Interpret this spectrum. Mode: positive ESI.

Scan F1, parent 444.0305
112.052 11
126.032 11 C2H9NO3P+
135.029 12
136.058 10
141.103 12
152.059 100
157.062 11
167.084 10
173.131 10
181.060 10 C8H9N2O3+
194.054 10
225.868 12
235.068 11
252.058 10
273.156 11
290.946 10
291.979 10
298.081 11
301.055 11
301.793 10
319.705 10
321.379 10
324.229 10
329.109 10
330.208 12
384.227 11
400.261 11
439.210 10
[M+H]+ of C10H15N5O11P2; a weak lead is Guanosine diphosphate, Nc1nc(=O)c2ncn(C3OC(COP(=O)(O)OP(=O)(O)O)C(O)C3O)c2[nH]1 or something close to it. It comes off at 29 s.
Candidates for C10H15N5O11P2 [M+H]+, with the chance of each: Guanosine diphosphate, Nc1nc(=O)c2ncn(C3OC(COP(=O)(O)OP(=O)(O)O)C(O)C3O)c2[nH]1 0.38; Nc1nc2c(ncn2C2OC(CO)C(OP(=O)(O)OP(=O)(O)O)C2O)c(=O)[nH]1 0.10; Nc1nc2c(ncn2C2OC(CO)C(OP(=O)(O)O)C2OP(=O)(O)O)c(=O)[nH]1 0.07; Nc1nc2c(ncn2C2OC(COP(=O)(O)O)C(OP(=O)(O)O)C2O)c(=O)[nH]1 0.05; Nc1nc2c(ncn2C2OC(COP(=O)(O)O)C(O)C2OP(=O)(O)O)c(=O)[nH]1 0.03; not listed 0.37

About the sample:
Organism: Mus musculus
MS platform: maXis
Preparation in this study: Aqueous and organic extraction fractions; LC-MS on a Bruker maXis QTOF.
Extract: aqueous
Title: Mouse dataset
